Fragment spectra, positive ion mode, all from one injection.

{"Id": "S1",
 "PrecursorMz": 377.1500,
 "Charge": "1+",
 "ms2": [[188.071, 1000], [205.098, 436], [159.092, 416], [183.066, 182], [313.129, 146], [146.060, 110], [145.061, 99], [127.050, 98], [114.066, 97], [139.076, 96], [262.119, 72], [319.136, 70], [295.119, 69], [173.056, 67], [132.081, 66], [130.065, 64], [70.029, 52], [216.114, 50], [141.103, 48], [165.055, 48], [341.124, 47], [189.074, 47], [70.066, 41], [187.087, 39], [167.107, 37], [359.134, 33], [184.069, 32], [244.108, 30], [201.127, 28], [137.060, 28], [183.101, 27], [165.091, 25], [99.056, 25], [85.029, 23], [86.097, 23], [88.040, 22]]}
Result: By mass alone: 173.056 C6H9N2O4+, 159.092 C10H11N2+, 145.061 C5H9N2O3+, 132.081 C9H10N+, 130.065 C9H8N+, 127.050 C5H7N2O2+, 114.066 C4H8N3O+, 70.029 C3H4NO+. Possible markers: 159.092 (tryptophan immonium). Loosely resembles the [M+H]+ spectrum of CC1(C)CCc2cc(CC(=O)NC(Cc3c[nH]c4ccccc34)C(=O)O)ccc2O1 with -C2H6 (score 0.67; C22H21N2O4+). tR 113 s.

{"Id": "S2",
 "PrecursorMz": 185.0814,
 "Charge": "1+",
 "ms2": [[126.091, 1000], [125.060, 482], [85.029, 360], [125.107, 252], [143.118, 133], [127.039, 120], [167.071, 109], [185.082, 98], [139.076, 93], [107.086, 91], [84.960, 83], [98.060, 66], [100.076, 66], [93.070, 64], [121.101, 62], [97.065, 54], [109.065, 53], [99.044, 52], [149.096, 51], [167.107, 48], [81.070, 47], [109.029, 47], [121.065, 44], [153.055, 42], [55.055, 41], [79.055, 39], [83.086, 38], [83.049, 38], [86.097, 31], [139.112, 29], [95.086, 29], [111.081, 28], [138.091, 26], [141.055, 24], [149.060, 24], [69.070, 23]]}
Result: The ion is C9H13O4+. Much of the strong signal is not assigned to this ion. tR 111 s.

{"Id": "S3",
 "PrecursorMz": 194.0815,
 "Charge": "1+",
 "ms2": [[91.054, 1000, "C7H7+"], [76.040, 646, "C2H6NO2+"], [119.049, 527, "C8H7O+ loss of C2H5NO2"], [166.087, 185, "C9H12NO2+ loss of CO"], [87.044, 150, "C4H7O2+"], [108.045, 107, "C6H6NO+ loss of C4H6O2"], [136.076, 95, "C8H10NO+ loss of C2H2O2"], [153.055, 78, "C8H9O3+ loss of C2H3N"], [148.076, 74, "C9H10NO+ loss of CH2O2"], [133.101, 71], [135.044, 71, "C8H7O2+ loss of C2H5NO"], [194.081, 60, "C10H12NO3+ (precursor)"], [105.034, 47, "C7H5O+ loss of C3H7NO2"], [177.054, 47, "C10H9O3+ loss of NH3"], [106.065, 47, "C7H8N+ loss of C3H4O3"], [149.071, 38], [175.112, 33], [92.058, 33], [105.070, 32], [133.065, 30], [109.065, 29], [119.086, 29], [93.070, 28], [107.049, 27], [135.081, 27], [138.055, 27], [147.117, 26], [120.081, 25], [149.096, 25], [69.070, 24], [80.050, 22], [70.066, 21], [135.117, 21], [58.066, 20], [107.086, 20]]}
Result: The ion is C10H12NO3+. A better scan would help confirm this. Estimated probability 0.98. tR 110 s.

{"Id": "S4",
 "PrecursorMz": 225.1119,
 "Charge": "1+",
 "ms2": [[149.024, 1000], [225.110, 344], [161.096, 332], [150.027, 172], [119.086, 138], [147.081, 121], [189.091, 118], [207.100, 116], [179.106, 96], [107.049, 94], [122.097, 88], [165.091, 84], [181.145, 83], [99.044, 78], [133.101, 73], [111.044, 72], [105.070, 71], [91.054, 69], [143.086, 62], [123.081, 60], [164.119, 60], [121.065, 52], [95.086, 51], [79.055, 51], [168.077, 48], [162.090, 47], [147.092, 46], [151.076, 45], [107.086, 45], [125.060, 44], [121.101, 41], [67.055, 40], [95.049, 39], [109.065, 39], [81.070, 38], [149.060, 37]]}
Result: The ion is C12H17O4+. A better scan would help confirm this. Much of the strong signal is not assigned to this ion. tR 115 s.

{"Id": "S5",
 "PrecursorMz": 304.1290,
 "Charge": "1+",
 "ms2": [[130.065, 1000, "C9H8N+ indolylmethyl (quinolinium)"], [147.077, 176, "C5H11N2O3+ from *NC(CCC(N)=O)C(=O)O"], [130.051, 175, "C5H8NO3+ from *C(CCC(N)=O)C(=O)O"], [129.066, 130, "C5H9N2O2+"], [158.060, 125, "C10H8NO+ from *C(=O)Cc1c[nH]c2ccccc12"], [175.087, 56, "C10H11N2O+ from *NC(=O)Cc1c[nH]c2ccccc12"], [84.045, 47, "C4H6NO+"], [241.097, 45, "C14H13N2O2+ loss of CH5NO2"], [83.061, 37], [131.069, 36], [101.071, 31], [213.103, 23]]}
Result: [M+H]+ of C15H17N3O4, probably indol-3-ylacetylglutamine, NC(=O)CCC(NC(=O)Cc1c[nH]c2ccccc12)C(=O)O. Likely class: Carboxylic acids and derivatives. Estimated probability 0.72. tR 117 s.
Chance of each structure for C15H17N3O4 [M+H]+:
  indol-3-ylacetylglutamine, NC(=O)CCC(NC(=O)Cc1c[nH]c2ccccc12)C(=O)O: 72%
  none of these: 28%

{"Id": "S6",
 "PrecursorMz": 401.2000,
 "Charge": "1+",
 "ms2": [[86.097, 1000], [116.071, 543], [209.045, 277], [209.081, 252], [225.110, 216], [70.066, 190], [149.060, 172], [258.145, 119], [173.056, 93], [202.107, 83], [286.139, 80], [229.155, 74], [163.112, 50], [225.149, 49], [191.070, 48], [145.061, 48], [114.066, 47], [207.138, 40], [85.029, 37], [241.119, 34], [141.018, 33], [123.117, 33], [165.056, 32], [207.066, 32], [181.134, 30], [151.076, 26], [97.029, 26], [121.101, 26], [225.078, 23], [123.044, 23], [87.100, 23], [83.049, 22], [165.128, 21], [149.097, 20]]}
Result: By mass alone: 173.056 C6H9N2O4+, 163.112 C11H15O+, 116.071 C5H10NO2+, 86.097 C5H12N+, 70.066 C4H8N+. Possible markers: 86.097 (leucine or isoleucine immonium), 70.066 (proline immonium). tR 108 s.

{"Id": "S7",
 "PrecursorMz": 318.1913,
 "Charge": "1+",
 "ms2": [[318.191, 1000, "C15H28NO6+ (precursor)"], [85.029, 986, "C4H5O2+"], [175.097, 551, "C8H15O4+"], [157.086, 420, "C8H13O3+"], [60.081, 271, "C3H10N+"], [259.118, 224, "C12H19O6+ loss of C3H9N"], [83.086, 167, "C6H11+"], [139.076, 158, "C8H11O2+"], [111.081, 151, "C7H11O+"], [125.060, 89, "C7H9O2+"], [144.102, 70, "C7H14NO2+"], [73.065, 60, "C4H9O+"], [129.091, 48, "C7H13O2+"], [241.108, 46, "C12H17O5+ loss of C3H11NO"], [86.032, 46], [187.060, 38], [179.070, 31], [55.055, 30], [95.086, 29], [93.070, 28], [159.113, 28], [176.100, 25], [86.097, 22]]}
Result: A weak lead: CAR 8:1;O2, C15H27NO6, [M+H]+. Estimated probability 0.52. tR 112 s.

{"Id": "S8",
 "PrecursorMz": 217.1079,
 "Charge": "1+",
 "ms2": [[143.070, 1000, "C7H11O3+ loss of C3H6O2"], [69.070, 468, "C5H9+"], [217.108, 342, "C10H17O5+ (precursor)"], [161.081, 222, "C7H13O4+ loss of C3H4O"], [144.081, 215], [97.065, 210, "C6H9O+"], [125.060, 116, "C7H9O2+ loss of C3H8O3"], [79.055, 114, "C6H7+"], [57.034, 105, "C3H5O+"], [115.076, 93, "C6H11O2+"], [73.065, 52, "C4H9O+"], [199.097, 42, "C10H15O4+ loss of H2O"], [153.091, 41, "C9H13O2+ loss of CH2O2 + H2O"], [135.081, 33], [157.076, 23]]}
Result: Ion C10H17O5+, likely [M+H]+ of C10H16O5; structure open. Estimated probability 0.76. tR 108 s.

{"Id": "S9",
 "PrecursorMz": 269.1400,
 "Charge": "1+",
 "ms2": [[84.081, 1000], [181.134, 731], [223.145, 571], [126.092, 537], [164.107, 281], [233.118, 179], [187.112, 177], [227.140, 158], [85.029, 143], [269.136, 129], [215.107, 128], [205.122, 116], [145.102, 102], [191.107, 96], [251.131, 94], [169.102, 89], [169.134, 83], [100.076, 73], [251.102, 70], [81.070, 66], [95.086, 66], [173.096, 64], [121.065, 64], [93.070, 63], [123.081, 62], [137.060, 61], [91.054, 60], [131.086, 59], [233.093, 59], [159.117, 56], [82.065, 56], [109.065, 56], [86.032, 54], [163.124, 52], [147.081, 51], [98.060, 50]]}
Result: Precursor loses 2 H2O to 233.118. By mass alone: 164.107 C10H14NO+, 163.124 C10H15N2+, 159.117 C12H15+, 145.102 C11H13+, 131.086 C10H11+, 126.092 C7H12NO+, 123.081 C8H11O+, 121.065 C8H9O+, 109.065 C7H9O+, 100.076 C5H10NO+, 98.060 C5H8NO+, 95.086 C7H11+, 93.070 C7H9+, 91.054 C7H7+, 85.029 C4H5O2+, 84.081 C5H10N+, 82.065 C5H8N+, 81.070 C6H9+. Possible markers: 84.081 (lysine or pipecolate immonium). tR 113 s.

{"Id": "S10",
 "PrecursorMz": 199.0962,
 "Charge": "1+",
 "ms2": [[135.081, 1000, "C9H11O+ loss of CH2O2 + H2O"], [153.091, 595, "C9H13O2+ loss of CH2O2"], [93.070, 586, "C7H9+"], [163.076, 567, "C10H11O2+ loss of 2 H2O"], [199.098, 435, "C10H15O4+ (precursor)"], [107.086, 365, "C8H11+ loss of C2H4O4"], [143.070, 317, "C7H11O3+ loss of C3H4O"], [181.086, 262, "C10H13O3+ loss of H2O"], [74.097, 250], [69.070, 243, "C5H9+"], [79.055, 242, "C6H7+"], [97.065, 225, "C6H9O+"], [121.065, 222, "C8H9O+ loss of C2H6O3"], [117.070, 211, "C9H9+ loss of CH6O4"], [101.108, 203], [91.054, 189, "C7H7+"], [81.070, 168, "C6H9+"], [107.049, 166, "C7H7O+ loss of C3H8O3"], [140.047, 160, "C7H8O3+•"], [121.101, 151, "C9H13+ loss of CH2O4"], [95.049, 134, "C6H7O+"], [139.075, 129, "C8H11O2+ loss of C2H4O2"], [95.086, 123, "C7H11+"], [135.117, 114], [163.112, 110], [109.065, 108, "C7H9O+ loss of C3H6O3"], [146.961, 101], [125.096, 99, "C8H13O+ loss of C2H2O3"], [128.951, 98], [111.081, 93, "C7H11O+ loss of C3H4O3"], [145.065, 88, "C10H9O+ loss of 3 H2O"], [85.029, 86, "C4H5O2+"], [71.049, 85, "C4H7O+"], [155.070, 84, "C8H11O3+ loss of C2H4O"], [105.034, 80, "C7H5O+ loss of C3H10O3"], [181.122, 79]]}
Result: Ion C10H15O4+, likely [M+H]+ of C10H14O4; structure open. A better scan would help confirm this. Estimated probability 0.85. tR 108 s.

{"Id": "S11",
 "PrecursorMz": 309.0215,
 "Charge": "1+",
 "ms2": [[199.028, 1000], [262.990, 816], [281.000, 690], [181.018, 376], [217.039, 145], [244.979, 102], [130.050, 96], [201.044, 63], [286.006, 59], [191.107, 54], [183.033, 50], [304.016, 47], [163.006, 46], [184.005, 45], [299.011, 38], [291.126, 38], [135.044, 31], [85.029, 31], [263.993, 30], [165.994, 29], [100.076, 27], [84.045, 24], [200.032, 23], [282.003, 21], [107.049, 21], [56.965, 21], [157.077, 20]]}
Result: Probably not a sample metabolite as such: calcium adduct ion, CaC11H13N2O4S+. Estimated probability 0.67. tR 115 s.

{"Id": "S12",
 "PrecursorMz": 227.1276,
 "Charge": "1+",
 "ms2": [[162.091, 1000], [191.107, 477, "C12H15O2+ loss of 2 H2O"], [167.071, 412, "C9H11O3+ loss of C3H8O"], [145.101, 295, "C11H13+ loss of CH6O4"], [209.117, 255, "C12H17O3+ loss of H2O"], [163.112, 253, "C11H15O+ loss of CH2O2 + H2O"], [91.054, 229, "C7H7+"], [163.095, 218], [107.049, 211, "C7H7O+"], [81.070, 194, "C6H9+"], [111.044, 188, "C6H7O2+"], [121.101, 183, "C9H13+"], [149.096, 180, "C10H13O+ loss of C2H6O3"], [131.086, 165, "C10H11+ loss of C2H8O4"], [151.076, 155, "C9H11O2+ loss of C3H8O2"], [173.096, 151, "C12H13O+ loss of 3 H2O"], [93.070, 149, "C7H9+"], [181.122, 137, "C11H17O2+ loss of CH2O2"], [85.065, 127, "C5H9O+"], [107.086, 126, "C8H11+"], [152.034, 114], [79.055, 110, "C6H7+"], [95.049, 107, "C6H7O+"], [90.037, 106], [67.055, 104, "C5H7+"], [105.070, 103, "C8H9+"], [109.065, 100, "C7H9O+"], [149.060, 98, "C9H9O2+ loss of C3H10O2"], [169.086, 92, "C9H13O3+ loss of C3H6O"], [113.060, 89, "C6H9O2+"], [108.047, 86], [135.117, 84, "C10H15+ loss of C2H4O4"], [138.019, 84], [123.081, 80, "C8H11O+"], [119.086, 79, "C9H11+"], [95.086, 79, "C7H11+"]]}
Result: Ion C12H19O4+, likely [M+H]+ of C12H18O4; structure open. Estimated probability 0.92. tR 113 s.

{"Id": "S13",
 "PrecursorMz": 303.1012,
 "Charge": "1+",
 "ms2": [[172.043, 1000, "C7H10NO2S+"], [85.029, 528, "C4H5O2+"], [215.085, 456, "C9H15N2O2S+ loss of C3H4O3"], [261.090, 368, "C10H17N2O4S+ loss of C2H2O"], [197.075, 340, "C9H13N2OS+"], [257.096, 274, "C11H17N2O3S+ loss of CH2O2"], [130.050, 272, "C5H8NO3+"], [84.045, 179, "C4H6NO+"], [141.091, 149, "C8H13O2+"], [198.059, 148, "C9H12NO2S+"], [244.064, 143, "C10H14NO4S+ loss of C2H5NO"], [88.040, 133, "C3H6NO2+"], [95.086, 122, "C7H11+"], [113.096, 95, "C7H13O+"], [244.028, 95, "C9H10NO5S+ loss of C3H9N"], [170.064, 86, "C8H12NOS+"], [116.071, 83, "C5H10NO2+"], [162.022, 81, "C5H8NO3S+"], [60.081, 79, "C3H10N+"], [140.071, 77, "C7H10NO2+"], [101.042, 73, "C5H9S+"], [286.038, 61], [123.081, 55, "C8H11O+"], [69.070, 54, "C5H9+"], [76.022, 53, "C2H6NS+"], [145.050, 53, "C6H9O4+"], [118.032, 50, "C4H8NOS+"], [81.070, 49, "C6H9+"], [180.048, 49, "C9H10NOS+"], [86.097, 45, "C5H12N+"], [99.081, 42, "C6H11O+"], [268.028, 42], [203.107, 42], [249.113, 40], [303.103, 35, "C12H19N2O5S+ (precursor)"], [173.046, 34]]}
Result: Ion C12H19N2O5S+, likely [M+H]+ of C12H18N2O5S; structure open. Likely class: Carboxylic acids and derivatives. Estimated probability 0.87. tR 112 s.

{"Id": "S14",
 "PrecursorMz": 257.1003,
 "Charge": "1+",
 "ms2": [[257.100, 1000, "C11H14N4NaO2+ (precursor)"], [137.060, 298, "C8H9O2+"], [210.099, 114], [153.055, 75, "C9H8NNa+•"], [91.054, 74, "C7H7+"], [105.034, 62, "C7H5O+"], [106.037, 53, "C3H5N3Na+"], [85.029, 44, "C4H5O2+"], [170.062, 43], [81.070, 40, "C6H9+"], [212.072, 38], [95.086, 37, "C7H11+"], [175.075, 35], [109.065, 35, "C7H9O+"], [84.081, 35, "C5H10N+"], [221.117, 35], [168.043, 33, "C9H7NNaO+ loss of C2H7N3O"], [203.107, 33, "C11H13N3O+•"], [130.050, 32, "C6H7N2Na+•"], [239.141, 30], [193.086, 28], [135.081, 27, "C9H11O+"], [129.102, 27], [93.070, 26, "C7H9+"], [57.034, 26, "C3H5O+"], [151.076, 26, "C9H11O2+"], [211.181, 26], [183.066, 25], [99.044, 23, "C5H7O2+"], [211.102, 23], [67.055, 23, "C5H7+"], [95.050, 22, "C6H7O+"], [208.028, 22], [107.049, 22, "C7H7O+"], [97.065, 21, "C6H9O+"], [105.070, 21, "C8H9+"]]}
Result: Tentatively epirizole, COc1cc(C)nc(-n2nc(C)cc2OC)n1 (C11H14N4O2, [M+Na]+). Estimated probability 0.56. tR 109 s.
Chance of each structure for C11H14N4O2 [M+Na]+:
  epirizole, COc1cc(C)nc(-n2nc(C)cc2OC)n1: 56%
  none of these: 44%

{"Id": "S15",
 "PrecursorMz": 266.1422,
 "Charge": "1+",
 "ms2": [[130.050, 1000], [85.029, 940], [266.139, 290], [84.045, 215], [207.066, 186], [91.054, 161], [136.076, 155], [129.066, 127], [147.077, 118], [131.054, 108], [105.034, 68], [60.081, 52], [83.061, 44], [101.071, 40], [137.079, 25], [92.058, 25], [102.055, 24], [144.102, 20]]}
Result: By mass alone: 91.054 C7H7+, 60.081 C3H10N+. Possible markers: 91.054 (benzyl or tropylium). Formula candidates: C11H24NO4S+ (63% of fragment height). tR 112 s.

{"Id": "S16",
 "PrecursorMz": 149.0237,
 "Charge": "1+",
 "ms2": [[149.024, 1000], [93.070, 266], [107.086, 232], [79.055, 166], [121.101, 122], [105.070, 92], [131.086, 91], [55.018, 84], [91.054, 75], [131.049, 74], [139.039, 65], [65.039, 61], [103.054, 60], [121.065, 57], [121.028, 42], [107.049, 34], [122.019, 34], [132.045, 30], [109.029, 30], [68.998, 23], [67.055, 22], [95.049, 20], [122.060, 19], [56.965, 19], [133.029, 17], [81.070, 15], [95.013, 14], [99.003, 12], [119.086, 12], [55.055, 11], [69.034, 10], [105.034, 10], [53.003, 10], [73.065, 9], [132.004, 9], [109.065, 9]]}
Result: The ion is C8H5O3+. A better scan would help confirm this. tR 116 s.

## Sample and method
Sample origin: Homo sapiens
Instrument: Q Exactive
Sample: material: urine; clinical group: healthy; method: C18 positive ESI, Q Exactive; extract: methanol
Study: Amerindians UrbanizationGradient
Keywords: feces, urine, skin, urban
